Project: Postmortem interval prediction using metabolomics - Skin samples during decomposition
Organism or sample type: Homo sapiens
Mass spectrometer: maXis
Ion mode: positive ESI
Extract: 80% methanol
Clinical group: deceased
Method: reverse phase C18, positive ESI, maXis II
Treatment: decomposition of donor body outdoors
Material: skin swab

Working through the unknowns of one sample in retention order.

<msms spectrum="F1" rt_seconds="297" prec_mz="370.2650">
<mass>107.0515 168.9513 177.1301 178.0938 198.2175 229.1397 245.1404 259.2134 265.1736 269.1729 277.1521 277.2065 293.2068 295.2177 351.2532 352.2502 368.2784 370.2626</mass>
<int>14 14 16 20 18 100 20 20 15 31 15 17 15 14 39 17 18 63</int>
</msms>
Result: Best ion formula, uncertain: C21H37O5+. The selected precursor is its M+1 isotope peak.

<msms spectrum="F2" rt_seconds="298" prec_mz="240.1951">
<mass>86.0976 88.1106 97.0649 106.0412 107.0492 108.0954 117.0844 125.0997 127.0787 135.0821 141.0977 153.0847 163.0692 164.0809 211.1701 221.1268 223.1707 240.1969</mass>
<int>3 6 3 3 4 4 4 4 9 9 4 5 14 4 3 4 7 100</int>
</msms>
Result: Losses from the precursor: NH3 to 223.1707. Low-mass fragments fit 88.1106 C5H14N+, 86.0976 C5H12N+. Often a marker: 86.0976 (leucine or isoleucine immonium); isomers are possible.

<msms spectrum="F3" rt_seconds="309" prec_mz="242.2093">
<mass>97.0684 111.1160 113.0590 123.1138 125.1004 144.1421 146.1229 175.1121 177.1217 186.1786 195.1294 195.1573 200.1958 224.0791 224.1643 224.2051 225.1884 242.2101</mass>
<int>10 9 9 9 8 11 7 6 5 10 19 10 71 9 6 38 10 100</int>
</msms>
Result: Best ion formula, uncertain: C14H28NO2+. Much of the strong signal is not assigned to this ion.

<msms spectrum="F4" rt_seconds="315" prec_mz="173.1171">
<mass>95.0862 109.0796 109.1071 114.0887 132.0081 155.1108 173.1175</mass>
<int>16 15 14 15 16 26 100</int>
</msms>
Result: Composition C9H17O3+; not identified further. A better scan would help confirm this.

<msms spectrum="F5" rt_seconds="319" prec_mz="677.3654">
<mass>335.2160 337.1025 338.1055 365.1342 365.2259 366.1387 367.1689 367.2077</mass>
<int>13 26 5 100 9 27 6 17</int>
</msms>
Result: Candidate ion formulas, none certain: C33H58O12P+ (100% of fragment height).

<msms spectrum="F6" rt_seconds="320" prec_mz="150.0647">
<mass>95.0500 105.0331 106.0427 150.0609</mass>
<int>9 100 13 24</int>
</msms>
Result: Ion C7H8N3O+, likely [M+H]+ of C7H7N3O; structure open.

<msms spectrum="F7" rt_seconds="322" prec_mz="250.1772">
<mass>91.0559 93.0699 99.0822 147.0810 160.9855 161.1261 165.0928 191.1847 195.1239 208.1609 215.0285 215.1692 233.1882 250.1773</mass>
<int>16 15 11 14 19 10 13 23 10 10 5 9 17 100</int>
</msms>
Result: Best ion formula, uncertain: C13H25NNaO2+. Another ion of the same compound would help confirm this.

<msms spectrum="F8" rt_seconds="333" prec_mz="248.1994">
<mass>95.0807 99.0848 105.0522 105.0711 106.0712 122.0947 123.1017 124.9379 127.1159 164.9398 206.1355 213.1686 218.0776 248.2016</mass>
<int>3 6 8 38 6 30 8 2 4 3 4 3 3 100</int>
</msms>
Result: Composition C16H26NO+; not identified further. A better scan would help confirm this.

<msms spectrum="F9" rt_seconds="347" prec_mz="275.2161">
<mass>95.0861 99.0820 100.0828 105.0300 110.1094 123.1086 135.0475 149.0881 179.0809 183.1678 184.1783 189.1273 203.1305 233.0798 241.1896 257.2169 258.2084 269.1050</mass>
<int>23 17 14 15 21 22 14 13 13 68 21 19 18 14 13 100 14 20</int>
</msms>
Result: Low-mass fragments fit 99.0820 C6H11O+.

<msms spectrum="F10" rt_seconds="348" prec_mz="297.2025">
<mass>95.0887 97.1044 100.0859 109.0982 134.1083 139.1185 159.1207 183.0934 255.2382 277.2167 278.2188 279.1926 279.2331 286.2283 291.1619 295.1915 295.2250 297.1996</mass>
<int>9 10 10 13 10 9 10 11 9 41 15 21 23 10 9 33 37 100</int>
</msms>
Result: Losses from the precursor: H2O to 279.1926.

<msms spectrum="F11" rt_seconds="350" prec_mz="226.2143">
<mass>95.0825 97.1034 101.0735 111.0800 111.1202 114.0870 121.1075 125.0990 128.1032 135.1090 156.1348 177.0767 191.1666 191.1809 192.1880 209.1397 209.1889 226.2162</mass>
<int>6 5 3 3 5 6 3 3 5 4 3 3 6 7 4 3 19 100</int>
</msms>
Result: Best ion formula, uncertain: C14H28NO+.

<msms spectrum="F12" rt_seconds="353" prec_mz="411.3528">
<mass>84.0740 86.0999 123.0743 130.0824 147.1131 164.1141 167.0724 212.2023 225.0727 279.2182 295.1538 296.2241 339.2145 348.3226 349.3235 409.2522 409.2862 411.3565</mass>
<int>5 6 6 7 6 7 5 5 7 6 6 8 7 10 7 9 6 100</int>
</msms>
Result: Best ion formula, uncertain: C24H47N2O3+. A better scan would help confirm this.

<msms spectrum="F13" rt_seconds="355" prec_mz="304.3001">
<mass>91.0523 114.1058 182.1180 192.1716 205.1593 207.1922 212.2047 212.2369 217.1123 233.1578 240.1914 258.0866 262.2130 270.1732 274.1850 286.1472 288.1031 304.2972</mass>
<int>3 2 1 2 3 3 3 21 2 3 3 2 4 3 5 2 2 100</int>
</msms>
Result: Best ion formula, uncertain: C21H38N+.

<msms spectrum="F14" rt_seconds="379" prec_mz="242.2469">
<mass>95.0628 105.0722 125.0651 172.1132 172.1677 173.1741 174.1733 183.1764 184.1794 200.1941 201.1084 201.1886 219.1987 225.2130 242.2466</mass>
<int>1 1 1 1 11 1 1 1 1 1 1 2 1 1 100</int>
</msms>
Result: Best ion formula, uncertain: C15H32NO+.

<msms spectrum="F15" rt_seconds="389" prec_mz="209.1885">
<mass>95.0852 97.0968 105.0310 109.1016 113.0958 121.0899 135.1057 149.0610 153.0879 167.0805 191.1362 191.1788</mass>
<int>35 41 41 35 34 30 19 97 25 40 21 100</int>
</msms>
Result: Losses from the precursor: H2O to 191.1788. Low-mass fragments fit 109.1016 C8H13+.

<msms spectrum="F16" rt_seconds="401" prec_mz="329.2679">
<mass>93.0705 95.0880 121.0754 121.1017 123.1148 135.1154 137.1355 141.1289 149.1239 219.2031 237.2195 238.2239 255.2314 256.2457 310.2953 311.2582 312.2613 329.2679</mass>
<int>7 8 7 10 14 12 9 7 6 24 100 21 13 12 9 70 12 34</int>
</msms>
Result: Probably MG 16:1, C19H36O4, as [M+H]+. (p = 0.75).
Peak formulas, by exact mass: 93.0705 C7H9+; 121.1017 C9H13+; 135.1154 C10H15+; 141.1289 C9H17O+; 237.2195 C16H29O+ (C3H8O3 lost); 255.2314 C16H31O2+ (C3H6O2 lost); 311.2582 C19H35O3+ (H2O lost); 329.2679 precursor

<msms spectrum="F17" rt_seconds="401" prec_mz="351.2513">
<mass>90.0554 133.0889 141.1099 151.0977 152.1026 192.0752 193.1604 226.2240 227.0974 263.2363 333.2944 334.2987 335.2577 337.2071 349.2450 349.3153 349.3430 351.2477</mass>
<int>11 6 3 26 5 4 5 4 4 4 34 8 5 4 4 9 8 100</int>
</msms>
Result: Composition C19H36NaO4+; not identified further. Another ion of the same compound would help confirm this.

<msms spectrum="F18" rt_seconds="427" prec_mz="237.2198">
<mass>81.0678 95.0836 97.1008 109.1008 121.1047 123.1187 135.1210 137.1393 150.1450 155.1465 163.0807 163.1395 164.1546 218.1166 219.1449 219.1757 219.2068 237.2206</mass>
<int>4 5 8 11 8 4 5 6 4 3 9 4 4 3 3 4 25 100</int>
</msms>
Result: Composition C16H29O+; not identified further.

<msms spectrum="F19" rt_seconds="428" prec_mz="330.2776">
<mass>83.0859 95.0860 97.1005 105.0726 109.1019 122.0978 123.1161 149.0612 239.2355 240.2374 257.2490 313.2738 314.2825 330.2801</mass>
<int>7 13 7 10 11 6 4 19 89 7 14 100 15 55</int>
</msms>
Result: Ion C22H36NO+, likely [M+H]+ of C22H35NO; structure open. A better scan would help confirm this. (p = 0.71).
Peak formulas, by exact mass: 83.0859 C6H11+; 95.0860 C7H11+; 97.1005 C7H13+; 109.1019 C8H13+; 122.0978 C8H12N+; 123.1161 C9H15+; 239.2355 C16H31O+ (C6H5N lost); 330.2801 precursor

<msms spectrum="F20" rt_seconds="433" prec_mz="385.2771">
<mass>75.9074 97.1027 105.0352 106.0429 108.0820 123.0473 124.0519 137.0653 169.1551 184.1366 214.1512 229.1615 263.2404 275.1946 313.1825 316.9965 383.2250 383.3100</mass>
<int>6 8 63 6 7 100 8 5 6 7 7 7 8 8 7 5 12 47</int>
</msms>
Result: Low-mass fragments fit 108.0820 C7H10N+, 97.1027 C7H13+.

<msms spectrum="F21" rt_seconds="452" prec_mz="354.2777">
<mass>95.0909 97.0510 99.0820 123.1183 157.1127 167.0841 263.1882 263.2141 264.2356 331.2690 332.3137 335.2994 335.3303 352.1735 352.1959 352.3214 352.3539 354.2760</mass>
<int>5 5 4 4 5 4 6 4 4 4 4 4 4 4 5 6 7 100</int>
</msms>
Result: Composition C22H37NNaO+; not identified further. Another ion of the same compound would help confirm this.

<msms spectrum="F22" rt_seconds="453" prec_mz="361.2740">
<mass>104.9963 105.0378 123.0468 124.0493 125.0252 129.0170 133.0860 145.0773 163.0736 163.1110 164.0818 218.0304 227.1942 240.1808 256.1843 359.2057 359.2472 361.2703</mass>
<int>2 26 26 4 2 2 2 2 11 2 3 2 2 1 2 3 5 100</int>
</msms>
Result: Best ion formula, uncertain: C21H38NaO3+. Another ion of the same compound would help confirm this.

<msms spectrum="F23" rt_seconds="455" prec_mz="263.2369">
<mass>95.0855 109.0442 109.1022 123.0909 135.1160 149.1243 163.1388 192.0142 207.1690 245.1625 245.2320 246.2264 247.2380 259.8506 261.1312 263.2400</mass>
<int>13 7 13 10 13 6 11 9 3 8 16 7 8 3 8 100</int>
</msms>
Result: Best ion formula, uncertain: C18H31O+.

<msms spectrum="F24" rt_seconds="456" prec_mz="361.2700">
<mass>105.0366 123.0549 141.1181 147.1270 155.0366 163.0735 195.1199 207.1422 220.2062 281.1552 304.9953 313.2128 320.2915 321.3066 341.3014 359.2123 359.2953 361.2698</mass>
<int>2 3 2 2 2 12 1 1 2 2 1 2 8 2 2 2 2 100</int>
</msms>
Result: Composition C21H38NaO3+; not identified further. Another ion of the same compound would help confirm this.

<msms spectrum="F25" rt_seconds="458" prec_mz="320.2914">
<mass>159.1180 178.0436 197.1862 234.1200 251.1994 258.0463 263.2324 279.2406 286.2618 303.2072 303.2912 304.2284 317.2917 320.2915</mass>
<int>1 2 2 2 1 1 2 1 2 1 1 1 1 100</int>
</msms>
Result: Best ion formula, uncertain: C19H39NNaO+. Another ion of the same compound would help confirm this.
